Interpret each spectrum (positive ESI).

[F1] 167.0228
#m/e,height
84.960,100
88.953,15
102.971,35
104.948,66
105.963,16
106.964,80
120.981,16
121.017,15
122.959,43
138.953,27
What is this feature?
Likely inorganic or metal-containing ion. (p = 0.80). Elutes at 22.5 min.

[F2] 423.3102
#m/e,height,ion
57.070,5,C4H9+
89.060,12,
123.080,6,C8H11O+
163.028,5,
179.143,15,C12H19O+
321.210,6,
331.263,40,C22H35O2+ (loss of C3H8O3)
339.223,5,
349.275,12,C22H37O3+ (loss of C3H6O2)
423.311,100,C25H43O5+ (precursor)
What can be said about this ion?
Tentative composition C25H43O5+. (p = 0.79). Elutes at 22.5 min.

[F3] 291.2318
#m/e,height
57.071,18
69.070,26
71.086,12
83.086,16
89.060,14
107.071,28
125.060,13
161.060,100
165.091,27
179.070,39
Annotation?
Tentative composition C19H31O2+. Elutes at 22.5 min.

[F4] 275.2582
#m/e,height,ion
57.071,52,C4H9+
71.086,50,C5H11+
72.089,6,
85.102,26,C6H13+ (loss of C10H22O3)
89.060,100,
107.070,72,C4H11O3+ (loss of C12H24)
157.174,5,
171.021,5,
256.268,4,
What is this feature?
[M+H]+ of C16H34O3; probably 2-(2-dodecoxyethoxy)ethanol, CCCCCCCCCCCCOCCOCCO or a near isomer. Likely class: Organooxygen compounds. (p = 0.77). Elutes at 22.5 min.
Chance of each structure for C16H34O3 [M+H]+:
- 2-(2-dodecoxyethoxy)ethanol, CCCCCCCCCCCCOCCOCCO, p=77%
- something else, p=23%

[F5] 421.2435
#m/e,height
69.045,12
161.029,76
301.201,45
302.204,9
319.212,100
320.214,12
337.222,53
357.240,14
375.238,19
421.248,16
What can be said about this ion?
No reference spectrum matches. No formula scored well. Mass differences fit CH2O2 to 375.238. Fragments with one fitting formula: 69.045 C3H5N2+. Elutes at 22.5 min.

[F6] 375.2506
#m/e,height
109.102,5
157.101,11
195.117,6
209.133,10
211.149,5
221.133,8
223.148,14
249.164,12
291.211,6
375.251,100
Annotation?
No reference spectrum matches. No formula scored well. Fragments with one fitting formula: 157.101 C12H13+, 109.102 C8H13+. Elutes at 22.5 min.

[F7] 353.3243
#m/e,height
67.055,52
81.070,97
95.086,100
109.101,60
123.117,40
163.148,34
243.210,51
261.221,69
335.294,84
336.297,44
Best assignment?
Tentative composition C22H42NO2+. The selected precursor is its M+1 isotope peak. (p = 0.70). Elutes at 22.5 min.

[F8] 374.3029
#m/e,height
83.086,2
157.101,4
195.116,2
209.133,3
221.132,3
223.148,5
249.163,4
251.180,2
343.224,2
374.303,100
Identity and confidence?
Tentative composition C22H41NNaO2+. This ion alone may not settle the call. Elutes at 22.5 min.

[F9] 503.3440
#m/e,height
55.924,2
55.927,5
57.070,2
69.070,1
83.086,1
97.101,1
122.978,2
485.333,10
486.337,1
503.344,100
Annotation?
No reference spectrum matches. No formula scored well. Mass differences fit H2O to 485.333. Fragments with one fitting formula: 97.101 C7H13+, 83.086 C6H11+, 69.070 C5H9+, 57.070 C4H9+. Elutes at 22.5 min.

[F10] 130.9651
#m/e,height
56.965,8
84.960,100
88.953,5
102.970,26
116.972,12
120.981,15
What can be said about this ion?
Likely inorganic or metal-containing ion. (p = 0.80). Elutes at 22.5 min.

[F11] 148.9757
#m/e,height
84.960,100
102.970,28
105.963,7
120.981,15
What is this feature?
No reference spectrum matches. No formula scored well. Mass differences fit CO to 120.981, CH2O2 to 102.970, CH2O2 + H2O to 84.960. Elutes at 22.5 min.

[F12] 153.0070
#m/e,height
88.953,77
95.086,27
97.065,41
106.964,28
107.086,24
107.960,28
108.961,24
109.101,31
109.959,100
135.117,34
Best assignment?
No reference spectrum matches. No formula scored well. Elutes at 22.5 min.

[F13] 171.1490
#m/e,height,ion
55.055,4,C4H7+ (loss of C5H12N2O)
69.070,7,C5H9+ (loss of C4H10N2O)
72.045,28,C3H6NO+ (loss of C6H13N)
83.086,9,C6H11+ (loss of C3H8N2O)
84.960,16,
89.071,54,C3H9N2O+ (loss of C6H10)
102.971,4,
171.149,100,C9H19N2O+ (precursor)
What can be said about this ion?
Tentatively 3-Cyclohexyl-1,1-dimethylurea, CN(C)C(=O)NC1CCCCC1 (C9H18N2O, [M+H]+). (p = 0.62). Elutes at 22.6 min.
Chance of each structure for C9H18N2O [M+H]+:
- 3-Cyclohexyl-1,1-dimethylurea, CN(C)C(=O)NC1CCCCC1, p=62%
- something else, p=38%

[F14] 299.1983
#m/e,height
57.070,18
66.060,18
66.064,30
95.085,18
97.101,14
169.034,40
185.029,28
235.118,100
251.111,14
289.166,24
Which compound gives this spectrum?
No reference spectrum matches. No formula scored well. Fragments with one fitting formula: 97.101 C7H13+, 95.085 C7H11+, 57.070 C4H9+. Elutes at 22.6 min.

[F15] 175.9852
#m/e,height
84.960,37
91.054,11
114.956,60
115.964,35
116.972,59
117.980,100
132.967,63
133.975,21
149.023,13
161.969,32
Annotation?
Likely inorganic or metal-containing ion. (p = 0.80). Elutes at 22.6 min.

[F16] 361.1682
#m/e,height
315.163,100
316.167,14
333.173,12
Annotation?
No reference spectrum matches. Formula candidates: C20H26ClN2O2+, score 0.26; C17H29O6S+, score 0.23. Mass differences fit CO to 333.173, CH2O2 to 315.163. Elutes at 22.6 min.

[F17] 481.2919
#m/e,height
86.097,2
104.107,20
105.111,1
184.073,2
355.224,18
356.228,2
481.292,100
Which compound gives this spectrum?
Composition C28H42NaO5+; not identified further. This ion alone may not settle the call. Elutes at 22.6 min.

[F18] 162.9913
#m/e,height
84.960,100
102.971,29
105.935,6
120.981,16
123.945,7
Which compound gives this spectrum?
Likely inorganic or metal-containing ion. (p = 0.80). Elutes at 22.6 min.

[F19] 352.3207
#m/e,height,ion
67.055,19,C5H7+
81.070,40,C6H9+
83.086,16,C6H11+
95.086,46,C7H11+
109.101,28,C8H13+
123.117,19,C9H15+
317.283,13,C22H37O+ (loss of H2O + NH3)
335.294,100,C22H39O2+ (loss of NH3)
336.298,16,
352.320,30,C22H42NO2+ (precursor)
What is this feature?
Tentatively the lipid FA 22:3 (C22H38O2, [M+NH4]+). (p = 0.54). Elutes at 22.6 min.

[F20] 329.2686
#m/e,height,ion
81.070,62,C6H9+
83.086,41,C6H11+
95.086,46,C7H11+
97.101,33,C7H13+
121.101,72,C9H13+
123.117,33,C9H15+
135.117,65,C10H15+ (loss of C9H22O4)
219.210,100,C16H27+ (loss of C3H10O4)
237.221,91,C16H29O+ (loss of C3H8O3)
311.258,75,C19H35O3+ (loss of H2O)
Identity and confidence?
Likely the lipid MG 16:1 (C19H36O4, [M+H]+). (p = 0.75). Elutes at 22.6 min.

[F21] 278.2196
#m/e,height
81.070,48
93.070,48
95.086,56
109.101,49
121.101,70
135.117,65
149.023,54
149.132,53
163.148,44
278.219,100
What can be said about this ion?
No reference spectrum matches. No formula scored well. Fragments with one fitting formula: 109.101 C8H13+, 95.086 C7H11+, 81.070 C6H9+. Elutes at 22.6 min.

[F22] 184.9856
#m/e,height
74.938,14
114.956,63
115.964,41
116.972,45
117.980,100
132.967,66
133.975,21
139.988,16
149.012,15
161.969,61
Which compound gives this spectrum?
Likely inorganic or metal-containing ion. (p = 0.80). Elutes at 22.6 min.

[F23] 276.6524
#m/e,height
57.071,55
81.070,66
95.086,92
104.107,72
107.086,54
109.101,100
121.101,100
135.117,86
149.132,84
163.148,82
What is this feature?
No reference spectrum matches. No formula scored well. Fragments with one fitting formula: 57.071 C4H9+. Elutes at 22.6 min.

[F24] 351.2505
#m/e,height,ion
67.055,11,C5H7+
69.070,8,C5H9+
81.070,25,C6H9+
83.086,11,C6H11+
95.086,27,C7H11+
109.101,18,C8H13+
123.117,12,C9H15+
317.284,11,
335.294,74,
351.250,100,C19H36NaO4+ (precursor)
Annotation?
Composition C19H36NaO4+; not identified further. Likely class: Glycerolipids. This ion alone may not settle the call. (p = 0.98). Elutes at 22.6 min.

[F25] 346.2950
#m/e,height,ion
81.070,35,C6H9+
95.086,53,C7H11+
121.101,34,C9H13+
123.117,39,C9H15+
135.117,40,C10H15+
149.133,34,C11H17+ (loss of C8H23NO4)
219.211,53,C16H27+ (loss of C3H13NO4)
237.221,100,C16H29O+ (loss of C3H11NO3)
311.258,67,C19H35O3+ (loss of H2O + NH3)
329.245,65,
Identity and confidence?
Likely formula C19H36O4 ([M+NH4]+, ion C19H40NO4+). Likely class: Glycerolipids. (p = 1.00). Elutes at 22.6 min.

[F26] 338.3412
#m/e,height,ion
57.071,22,C4H9+
69.070,27,C5H9+
81.070,20,C6H9+
83.086,34,C6H11+
95.086,26,C7H11+
97.101,37,C7H13+
111.117,20,C8H15+
303.304,23,C22H39+ (loss of H2O + NH3)
321.315,36,C22H41O+ (loss of NH3)
338.341,100,C22H44NO+ (precursor)
What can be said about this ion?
Likely formula C22H43NO ([M+H]+, ion C22H44NO+). Likely class: Fatty Acyls. (p = 0.96). Elutes at 22.6 min.

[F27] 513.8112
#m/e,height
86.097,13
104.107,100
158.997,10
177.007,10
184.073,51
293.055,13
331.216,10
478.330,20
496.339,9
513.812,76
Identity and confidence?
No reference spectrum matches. No formula scored well. Fragments with one fitting formula: 104.107 C5H14NO+, 86.097 C5H12N+. Elutes at 22.6 min.

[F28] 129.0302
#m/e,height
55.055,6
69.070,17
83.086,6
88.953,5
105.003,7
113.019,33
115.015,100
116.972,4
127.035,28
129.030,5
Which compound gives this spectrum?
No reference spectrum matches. No formula scored well. Elutes at 22.6 min.

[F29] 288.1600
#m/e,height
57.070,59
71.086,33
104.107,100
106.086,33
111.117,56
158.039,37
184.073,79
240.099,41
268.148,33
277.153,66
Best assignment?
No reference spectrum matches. No formula scored well. Fragments with one fitting formula: 111.117 C8H15+, 106.086 C4H12NO2+, 104.107 C5H14NO+, 71.086 C5H11+, 57.070 C4H9+. Elutes at 22.7 min.

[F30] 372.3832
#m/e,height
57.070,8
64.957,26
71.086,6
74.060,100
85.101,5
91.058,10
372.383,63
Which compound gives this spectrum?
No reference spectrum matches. Formula candidates: C23H50NO2+, score 0.65. The first would be C23H49NO2 as [M+H]+. Under C23H50NO2+: fragment formulas: 85.101 C6H13+, 74.060 C3H8NO+, 71.086 C5H11+, 57.070 C4H9+. Elutes at 22.7 min.

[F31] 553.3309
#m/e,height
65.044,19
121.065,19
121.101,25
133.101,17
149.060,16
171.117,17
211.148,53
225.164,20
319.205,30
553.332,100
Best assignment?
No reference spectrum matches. No formula scored well. Fragments with one fitting formula: 171.117 C13H15+, 133.101 C10H13+, 121.101 C9H13+, 121.065 C8H9O+. Elutes at 22.7 min.

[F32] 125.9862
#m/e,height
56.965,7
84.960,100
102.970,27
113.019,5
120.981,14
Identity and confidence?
Likely calcium adduct ion: CaC3H4NO2+. (p = 0.65). Elutes at 22.7 min.

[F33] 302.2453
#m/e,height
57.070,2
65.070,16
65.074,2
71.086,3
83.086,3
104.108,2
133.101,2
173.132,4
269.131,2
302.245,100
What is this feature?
Composition C18H33NNaO+; not identified further. This ion alone may not settle the call. Elutes at 22.7 min.

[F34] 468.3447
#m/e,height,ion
86.097,5,C5H12N+
104.107,100,C5H14NO+
184.073,10,C5H15NO4P+
468.346,29,C23H51NO6P+ (precursor)
Best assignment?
Likely the lipid LPC O-15:0 (C23H50NO6P, [M+H]+). (p = 0.83). Elutes at 22.7 min.

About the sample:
Source: Pavona decussata
MS platform: ThermoTM Q-ExactiveTM mass spectrometer
Preparation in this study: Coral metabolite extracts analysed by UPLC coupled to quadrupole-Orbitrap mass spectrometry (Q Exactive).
Material: coral
Data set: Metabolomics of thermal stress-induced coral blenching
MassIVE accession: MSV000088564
